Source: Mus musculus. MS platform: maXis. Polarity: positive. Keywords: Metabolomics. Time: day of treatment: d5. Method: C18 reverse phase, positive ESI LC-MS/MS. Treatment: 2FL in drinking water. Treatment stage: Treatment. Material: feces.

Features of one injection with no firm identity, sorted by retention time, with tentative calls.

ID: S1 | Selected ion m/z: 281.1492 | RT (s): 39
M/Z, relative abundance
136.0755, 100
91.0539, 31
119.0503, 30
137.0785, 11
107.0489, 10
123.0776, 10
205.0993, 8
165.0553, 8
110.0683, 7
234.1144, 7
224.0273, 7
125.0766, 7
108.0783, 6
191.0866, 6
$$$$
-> Likely Tyrosyl-Valine, CC(C)C(NC(=O)C(N)Cc1ccc(O)cc1)C(=O)O or a close isomer (C14H20N2O4, [M+H]+). Likely class: Carboxylic acids and derivatives.
Fragment ions: 91.0539 = C7H7+ (C7H14N2O4 lost) | 107.0489 = C7H7O+ (C7H14N2O3 lost) | 119.0503 = C8H7O+ (C6H14N2O3 lost) | 123.0776 = C3H11N2O3+ (C11H10O lost) | 136.0755 = C8H10NO+ (C6H11NO3 lost) | 165.0553 = C9H9O3+ (C5H12N2O lost)
Chance of each structure for C14H20N2O4 [M+H]+: Tyrosyl-Valine, CC(C)C(NC(=O)C(N)Cc1ccc(O)cc1)C(=O)O 9% | Val-Tyr, CC(C)C(N)C(=O)NC(Cc1ccc(O)cc1)C(=O)O 8% | other 83%

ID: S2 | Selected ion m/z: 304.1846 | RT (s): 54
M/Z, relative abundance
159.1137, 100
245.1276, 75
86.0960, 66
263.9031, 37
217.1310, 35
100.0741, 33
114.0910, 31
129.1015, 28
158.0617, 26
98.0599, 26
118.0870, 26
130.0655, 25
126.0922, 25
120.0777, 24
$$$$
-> Small ions: 130.0655 C9H8N+, 118.0870 C5H12NO2+, 86.0960 C5H12N+. Often a marker: 130.0655 (indole methylene), 86.0960 (leucine or isoleucine immonium); isomers are possible.

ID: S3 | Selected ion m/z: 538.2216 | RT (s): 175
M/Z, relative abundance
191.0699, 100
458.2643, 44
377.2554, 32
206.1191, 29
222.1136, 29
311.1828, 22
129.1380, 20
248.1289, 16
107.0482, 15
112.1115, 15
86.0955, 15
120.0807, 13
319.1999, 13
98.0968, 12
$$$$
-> Mass differences fit SO3 to 458.2643. Small ions: 129.1380 C7H17N2+, 120.0807 C8H10N+, 112.1115 C7H14N+, 98.0968 C6H12N+, 86.0955 C5H12N+.

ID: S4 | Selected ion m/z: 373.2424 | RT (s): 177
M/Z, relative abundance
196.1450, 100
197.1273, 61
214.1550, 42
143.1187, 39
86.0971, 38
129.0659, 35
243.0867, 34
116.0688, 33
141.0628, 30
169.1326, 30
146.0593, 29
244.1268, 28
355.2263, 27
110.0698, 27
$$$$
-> Best ion formula, uncertain: C17H33N4O5+. This spectrum alone may not be enough to confirm it.
Fragment ions: 86.0971 = C5H12N+ | 129.0659 = C5H9N2O2+ | 143.1187 = C7H15N2O+ | 146.0593 = C9H8NO+ | 169.1326 = C9H17N2O+ | 196.1450 = C10H18N3O+ (C7H15NO4 lost) | 197.1273 = C10H17N2O2+ (C7H16N2O3 lost) | 214.1550 = C10H20N3O2+ (C7H13NO3 lost)

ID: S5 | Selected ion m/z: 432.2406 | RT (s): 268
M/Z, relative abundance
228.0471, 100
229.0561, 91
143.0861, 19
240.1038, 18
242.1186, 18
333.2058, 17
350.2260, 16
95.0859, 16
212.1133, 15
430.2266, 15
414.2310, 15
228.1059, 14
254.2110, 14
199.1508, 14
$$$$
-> Mass differences fit H2O to 414.2310. Small ions: 143.0861 C11H11+, 95.0859 C7H11+.

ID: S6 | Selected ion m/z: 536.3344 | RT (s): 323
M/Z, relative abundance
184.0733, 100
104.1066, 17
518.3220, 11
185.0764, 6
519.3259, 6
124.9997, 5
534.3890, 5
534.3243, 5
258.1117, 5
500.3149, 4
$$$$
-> Tentatively the lipid LPC 18:2;O (C26H50NO8P, [M+H]+).
Fragment ions: 104.1066 = C5H14NO+ | 124.9997 = C2H6O4P+ | 184.0733 = C5H15NO4P+ | 500.3149 = C26H47NO6P+ (2 H2O lost) | 518.3220 = C26H49NO7P+ (H2O lost)

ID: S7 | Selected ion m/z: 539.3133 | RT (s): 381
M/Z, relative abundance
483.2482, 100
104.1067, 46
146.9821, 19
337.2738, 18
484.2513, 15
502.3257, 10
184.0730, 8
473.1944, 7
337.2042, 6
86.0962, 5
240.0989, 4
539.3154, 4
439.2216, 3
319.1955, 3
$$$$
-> Mass differences fit C4H8 to 483.2482. Small ions: 104.1067 C5H14NO+. Often a marker: 104.1067 (choline); isomers are possible.

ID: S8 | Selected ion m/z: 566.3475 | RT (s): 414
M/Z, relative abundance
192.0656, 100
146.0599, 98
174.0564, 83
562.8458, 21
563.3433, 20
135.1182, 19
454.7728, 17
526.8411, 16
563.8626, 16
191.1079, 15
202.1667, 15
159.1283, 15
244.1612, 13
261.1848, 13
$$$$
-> Ion C34H48NO6+, likely [M+H]+ of C34H47NO6; structure open. A better scan would help confirm this.
Fragment ions: 146.0599 = C9H8NO+ | 174.0564 = C10H8NO2+ | 191.1079 = C12H15O2+ | 192.0656 = C10H10NO3+ | 261.1848 = C17H25O2+
Chance of each structure for C34H47NO6 [M+H]+: CC(CCC(=O)O)C1CCC2C3C(O)CC4CC(OC(=O)CC5C(=O)Nc6ccccc65)CCC4(C)C3CCC12C (in silico) 14% | CC(CCC(=O)O)C1CCC2C3CC(O)C4CC(OC(=O)CC5C(=O)Nc6ccccc65)CCC4(C)C3CCC12C (in silico) 4% | other 82%

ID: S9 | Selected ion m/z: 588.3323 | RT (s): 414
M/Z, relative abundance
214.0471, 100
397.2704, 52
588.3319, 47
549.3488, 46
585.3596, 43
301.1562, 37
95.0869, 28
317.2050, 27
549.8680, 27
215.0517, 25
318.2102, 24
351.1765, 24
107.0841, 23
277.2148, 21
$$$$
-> Best ion formula, uncertain: C34H47NNaO6+. This ion alone may not settle the call.
Fragment ions: 214.0471 = C10H9NNaO3+ | 351.1765 = C17H28NaO6+ | 588.3319 = precursor
